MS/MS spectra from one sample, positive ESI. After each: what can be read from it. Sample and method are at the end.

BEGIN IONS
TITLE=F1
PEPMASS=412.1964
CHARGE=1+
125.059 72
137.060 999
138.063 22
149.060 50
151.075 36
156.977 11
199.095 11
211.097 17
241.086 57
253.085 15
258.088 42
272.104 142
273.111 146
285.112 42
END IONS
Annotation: C20H30NO8+; most likely C20H26O8 as [M+NH4]+. No structure assigned. Retention 4.6 min.
Peak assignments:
m/z 125.059 C7H9O2+
m/z 137.060 C8H9O2+
m/z 149.060 C9H9O2+
m/z 285.112 C17H17O4+

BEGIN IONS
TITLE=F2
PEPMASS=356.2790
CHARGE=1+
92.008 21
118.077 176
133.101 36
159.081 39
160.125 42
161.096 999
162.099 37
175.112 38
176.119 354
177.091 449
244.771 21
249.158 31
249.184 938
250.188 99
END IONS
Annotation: [M+NH4]+ of C20H34O4; best candidate, uncertain: 1,4-bis(2-tert-butylperoxypropan-2-yl)benzene, CC(C)(C)OOC(C)(C)c1ccc(C(C)(C)OOC(C)(C)C)cc1. Retention 4.6 min.
Structure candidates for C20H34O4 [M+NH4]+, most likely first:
1,4-bis(2-tert-butylperoxypropan-2-yl)benzene, CC(C)(C)OOC(C)(C)c1ccc(C(C)(C)OOC(C)(C)C)cc1 0.57
none of these 0.43
Peak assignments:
m/z 118.077 C9H10+•
m/z 161.096 C11H13O+
m/z 176.119 C12H16O+•
m/z 177.091 C11H13O2+

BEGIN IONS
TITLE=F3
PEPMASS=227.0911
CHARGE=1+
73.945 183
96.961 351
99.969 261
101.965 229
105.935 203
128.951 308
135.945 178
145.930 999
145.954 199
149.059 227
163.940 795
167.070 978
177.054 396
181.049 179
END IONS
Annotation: C11H15O5+; most likely C11H14O5 as [M+H]+. No structure assigned. Some main peaks are unassigned, so the spectrum may be mixed. Retention 4.6 min.

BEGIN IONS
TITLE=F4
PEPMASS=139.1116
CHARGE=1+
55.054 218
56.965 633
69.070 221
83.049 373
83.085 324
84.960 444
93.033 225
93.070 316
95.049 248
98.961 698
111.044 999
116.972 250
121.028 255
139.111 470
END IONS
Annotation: The ion is C9H15O+. Retention 4.6 min.

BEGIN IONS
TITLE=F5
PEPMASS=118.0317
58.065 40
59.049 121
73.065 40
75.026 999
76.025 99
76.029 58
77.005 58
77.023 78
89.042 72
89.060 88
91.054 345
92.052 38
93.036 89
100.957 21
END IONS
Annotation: Probably not a sample metabolite as such: aluminium adduct ion, AlC2H7N2O2+. Retention 4.6 min.

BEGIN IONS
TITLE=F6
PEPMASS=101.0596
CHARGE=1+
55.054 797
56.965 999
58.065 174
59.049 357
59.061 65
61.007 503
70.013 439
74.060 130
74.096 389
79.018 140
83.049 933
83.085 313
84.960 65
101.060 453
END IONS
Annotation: The ion is C5H9O2+. Possibly formed in the source. Retention 4.6 min.

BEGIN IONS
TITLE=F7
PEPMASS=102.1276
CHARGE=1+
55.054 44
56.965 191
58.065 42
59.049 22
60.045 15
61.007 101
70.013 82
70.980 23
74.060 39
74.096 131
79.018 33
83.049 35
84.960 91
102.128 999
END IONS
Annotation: The ion is C6H16N+. Retention 4.6 min.

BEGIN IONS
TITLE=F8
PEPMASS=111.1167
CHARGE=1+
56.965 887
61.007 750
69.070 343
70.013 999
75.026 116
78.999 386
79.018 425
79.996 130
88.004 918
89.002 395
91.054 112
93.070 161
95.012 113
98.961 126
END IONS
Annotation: Best ion formula, uncertain: C8H15+. Possibly formed in the source. Some main peaks are unassigned, so the spectrum may be mixed. Retention 4.6 min.

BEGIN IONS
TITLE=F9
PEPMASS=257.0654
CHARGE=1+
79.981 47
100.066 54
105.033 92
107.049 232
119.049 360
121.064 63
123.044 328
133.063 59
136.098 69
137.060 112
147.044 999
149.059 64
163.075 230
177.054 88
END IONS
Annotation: [M+H]+ of C11H12O7; best candidate, uncertain: Piscidic Acid, O=C(O)C(O)C(O)(Cc1ccc(O)cc1)C(=O)O. Retention 4.6 min.
Structure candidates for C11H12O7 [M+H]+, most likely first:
Piscidic Acid, O=C(O)C(O)C(O)(Cc1ccc(O)cc1)C(=O)O 0.68
none of these 0.32
Peak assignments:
m/z 105.033 C7H5O+
m/z 107.049 C7H7O+
m/z 119.049 C8H7O+
m/z 121.064 C8H9O+
m/z 123.044 C7H7O2+
m/z 137.060 C8H9O2+
m/z 147.044 C9H7O2+
m/z 149.059 C9H9O2+
m/z 177.054 C10H9O3+

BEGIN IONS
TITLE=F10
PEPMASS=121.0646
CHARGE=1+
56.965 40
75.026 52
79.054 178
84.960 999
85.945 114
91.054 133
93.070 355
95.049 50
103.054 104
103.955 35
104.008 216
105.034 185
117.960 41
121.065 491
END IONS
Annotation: The ion is C8H9O+. This scan alone may not settle the call. Retention 4.6 min.

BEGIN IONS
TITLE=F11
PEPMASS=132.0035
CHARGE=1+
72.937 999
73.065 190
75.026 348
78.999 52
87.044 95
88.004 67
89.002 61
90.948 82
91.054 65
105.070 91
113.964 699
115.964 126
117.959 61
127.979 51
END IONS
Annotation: No formula scored well. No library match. Retention 4.6 min.

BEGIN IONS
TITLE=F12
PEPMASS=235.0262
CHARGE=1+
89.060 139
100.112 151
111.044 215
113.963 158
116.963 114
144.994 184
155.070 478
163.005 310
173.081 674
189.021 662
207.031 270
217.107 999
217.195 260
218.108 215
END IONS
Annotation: Neutral losses: CO to 207.031, CH2O2 to 189.021, SO3 to 155.070. By mass alone: 155.070 C8H11O3+, 111.044 C6H7O2+, 89.060 C4H9O2+. No formula scored well. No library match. Retention 4.6 min.

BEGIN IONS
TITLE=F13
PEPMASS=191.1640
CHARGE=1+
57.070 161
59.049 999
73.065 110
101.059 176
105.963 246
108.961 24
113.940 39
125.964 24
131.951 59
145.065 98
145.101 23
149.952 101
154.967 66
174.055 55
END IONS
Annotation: C10H23O3+; most likely C10H22O3 as [M+H]+. No structure assigned. Class: Organooxygen compounds. Retention 4.6 min.
Structure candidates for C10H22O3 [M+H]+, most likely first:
1-(1-butoxypropan-2-yloxy)propan-2-ol, CCCCOCC(C)OCC(C)O 0.18
2-(2-butoxypropoxy)propan-1-ol, CCCCOC(C)COC(C)CO 0.05
none of these 0.77
Peak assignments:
m/z 57.070 C4H9+
m/z 59.049 C3H7O+
m/z 73.065 C4H9O+
m/z 101.059 C5H9O2+

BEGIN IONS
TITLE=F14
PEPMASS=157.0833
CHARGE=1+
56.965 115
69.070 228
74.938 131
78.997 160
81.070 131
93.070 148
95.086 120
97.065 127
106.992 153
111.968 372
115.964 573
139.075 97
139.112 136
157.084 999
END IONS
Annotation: Best ion formula, uncertain: C6H14NaO3+. This scan alone may not settle the call. Some main peaks are unassigned, so the spectrum may be mixed. Retention 4.6 min.

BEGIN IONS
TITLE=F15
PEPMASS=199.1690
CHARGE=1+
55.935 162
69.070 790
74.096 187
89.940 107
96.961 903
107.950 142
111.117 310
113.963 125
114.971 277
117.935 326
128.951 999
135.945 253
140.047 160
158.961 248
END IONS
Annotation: C12H23O2+; most likely C12H22O2 as [M+H]+. No structure assigned. Some main peaks are unassigned, so the spectrum may be mixed. Retention 4.6 min.

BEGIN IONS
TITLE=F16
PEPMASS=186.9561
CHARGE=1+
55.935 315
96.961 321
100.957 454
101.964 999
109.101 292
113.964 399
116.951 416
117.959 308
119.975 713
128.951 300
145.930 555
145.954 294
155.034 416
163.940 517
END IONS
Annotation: Likely inorganic or metal-containing ion. Retention 4.7 min.

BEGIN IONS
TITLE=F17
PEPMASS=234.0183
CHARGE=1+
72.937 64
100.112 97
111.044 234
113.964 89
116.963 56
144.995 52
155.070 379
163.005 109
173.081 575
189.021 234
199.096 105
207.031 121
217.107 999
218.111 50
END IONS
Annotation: By mass alone: 111.044 C6H7O2+. No formula scored well. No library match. Retention 4.7 min.

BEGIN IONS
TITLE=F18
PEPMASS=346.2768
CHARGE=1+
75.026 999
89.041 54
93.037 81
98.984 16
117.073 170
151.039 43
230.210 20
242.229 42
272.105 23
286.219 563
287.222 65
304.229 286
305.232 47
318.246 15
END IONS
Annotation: Neutral losses: C3H6 to 304.229. Formula candidates: C19H40NO2S+, score 0.78. Top candidate: [M+H]+ of C19H39NO2S. If C19H40NO2S+: fragments: 304.229 C16H34NO2S+, 286.219 C16H32NOS+, 117.073 C6H13S+, 93.037 C3H9OS+, 89.041 C4H9S+, 75.026 C3H7S+. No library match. Retention 4.7 min.

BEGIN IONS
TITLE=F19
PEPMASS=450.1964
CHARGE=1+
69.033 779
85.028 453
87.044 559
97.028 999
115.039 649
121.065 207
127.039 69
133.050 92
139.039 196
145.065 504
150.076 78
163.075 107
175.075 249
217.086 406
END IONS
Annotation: Likely osmanthuside H, OCC1(O)COC(OCC2OC(OCCc3ccc(O)cc3)C(O)C(O)C2O)C1O or a close isomer (C19H28O11, [M+NH4]+). Class: Phenols. Retention 4.7 min.
Peak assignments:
m/z 69.033 C4H5O+
m/z 85.028 C4H5O2+
m/z 87.044 C4H7O2+
m/z 97.028 C5H5O2+
m/z 115.039 C5H7O3+
m/z 121.065 C8H9O+
m/z 127.039 C6H7O3+
m/z 133.050 C5H9O4+
m/z 139.039 C7H7O3+
m/z 145.065 C10H9O+
m/z 150.076 C5H12NO4+
m/z 163.075 C10H11O2+
m/z 175.075 C11H11O2+
m/z 217.086 C13H13O3+

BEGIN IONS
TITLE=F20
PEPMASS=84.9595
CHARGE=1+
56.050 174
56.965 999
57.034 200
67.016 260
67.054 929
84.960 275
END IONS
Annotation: Neutral losses: CO to 56.965. No formula scored well. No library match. Retention 4.7 min.

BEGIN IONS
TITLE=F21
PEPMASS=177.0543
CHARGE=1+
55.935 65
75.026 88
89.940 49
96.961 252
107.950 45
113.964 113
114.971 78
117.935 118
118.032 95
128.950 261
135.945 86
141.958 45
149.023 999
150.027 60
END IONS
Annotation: Likely Monoethyl phthalate, CCOC(=O)c1ccccc1C(=O)O or a close isomer (C10H10O4, [M+H-H2O]+). Retention 4.7 min.
Structure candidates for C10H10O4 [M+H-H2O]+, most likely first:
Monoethyl phthalate, CCOC(=O)c1ccccc1C(=O)O 0.26
none of these 0.74
Peak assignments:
m/z 149.023 C8H5O3+

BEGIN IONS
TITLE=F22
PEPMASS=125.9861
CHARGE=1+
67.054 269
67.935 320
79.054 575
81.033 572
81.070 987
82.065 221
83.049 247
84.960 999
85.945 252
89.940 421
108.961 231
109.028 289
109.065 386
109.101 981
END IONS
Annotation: No formula scored well. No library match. Retention 4.7 min.

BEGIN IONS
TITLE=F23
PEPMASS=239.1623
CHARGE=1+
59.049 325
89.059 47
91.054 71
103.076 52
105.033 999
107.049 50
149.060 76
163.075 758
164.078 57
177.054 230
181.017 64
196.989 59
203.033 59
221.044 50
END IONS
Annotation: Best ion formula, uncertain: C12H24NaO3+. The call may need more than this one scan. Retention 4.7 min.

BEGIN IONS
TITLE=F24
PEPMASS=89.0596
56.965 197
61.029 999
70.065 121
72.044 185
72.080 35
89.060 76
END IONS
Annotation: Neutral losses: C2H4 to 61.029. By mass alone: 61.029 C2H5O2+. No formula scored well. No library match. Retention 4.7 min.

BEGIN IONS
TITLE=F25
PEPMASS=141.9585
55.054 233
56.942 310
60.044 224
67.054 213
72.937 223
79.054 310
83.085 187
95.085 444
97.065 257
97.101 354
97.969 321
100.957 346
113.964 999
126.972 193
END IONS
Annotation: Probably not a sample metabolite as such: iron adduct ion, FeC3H4NO2+. Retention 4.7 min.

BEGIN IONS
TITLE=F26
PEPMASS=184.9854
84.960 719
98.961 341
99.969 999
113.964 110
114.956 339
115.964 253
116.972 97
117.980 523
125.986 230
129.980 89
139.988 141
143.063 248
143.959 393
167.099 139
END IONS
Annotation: Likely inorganic or metal-containing ion. Retention 4.7 min.

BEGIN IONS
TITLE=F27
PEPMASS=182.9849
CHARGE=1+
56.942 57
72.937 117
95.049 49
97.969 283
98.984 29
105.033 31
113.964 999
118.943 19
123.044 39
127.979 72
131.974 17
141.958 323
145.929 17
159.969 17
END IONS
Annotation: Likely inorganic or metal-containing ion. Retention 4.7 min.

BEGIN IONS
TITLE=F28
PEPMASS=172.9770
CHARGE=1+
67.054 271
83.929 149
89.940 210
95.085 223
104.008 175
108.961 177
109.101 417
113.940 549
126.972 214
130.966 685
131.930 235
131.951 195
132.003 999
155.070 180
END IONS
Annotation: Probably not a sample metabolite as such: iron adduct ion, FeC4H7NO3+. Retention 4.8 min.

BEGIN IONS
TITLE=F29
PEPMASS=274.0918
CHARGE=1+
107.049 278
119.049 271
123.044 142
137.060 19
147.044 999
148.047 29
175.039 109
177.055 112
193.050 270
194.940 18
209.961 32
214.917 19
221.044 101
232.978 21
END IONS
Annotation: [M+NH4]+ of C11H12O7; a weak lead is Piscidic Acid, O=C(O)C(O)C(O)(Cc1ccc(O)cc1)C(=O)O or something close to it. Retention 4.8 min.
Structure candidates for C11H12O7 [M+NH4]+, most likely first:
Piscidic Acid, O=C(O)C(O)C(O)(Cc1ccc(O)cc1)C(=O)O 0.50
O=C(O)Cc1ccc(O)c(C(O)C(O)C(=O)O)c1 0.05
none of these 0.45
Peak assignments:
m/z 107.049 C7H7O+
m/z 119.049 C8H7O+
m/z 123.044 C7H7O2+
m/z 147.044 C9H7O2+
m/z 175.039 C10H7O3+
m/z 177.055 C10H9O3+
m/z 193.050 C10H9O4+
m/z 221.044 C11H9O5+

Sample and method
Listed for the study as a whole: Aspergillaceae sp., Meruliaceae sp.
MS platform: Q Exactive Plus
Preparation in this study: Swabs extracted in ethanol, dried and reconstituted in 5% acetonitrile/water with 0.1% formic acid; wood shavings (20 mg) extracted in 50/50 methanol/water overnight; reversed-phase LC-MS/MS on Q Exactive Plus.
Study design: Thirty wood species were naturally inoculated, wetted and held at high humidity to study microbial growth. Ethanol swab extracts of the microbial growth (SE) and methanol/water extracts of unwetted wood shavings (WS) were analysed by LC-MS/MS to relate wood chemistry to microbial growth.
Extract: 50/50 methanol/water
Material: unwetted wood shavings
Title: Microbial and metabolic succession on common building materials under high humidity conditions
Tags: metabolomics, built environment, wood
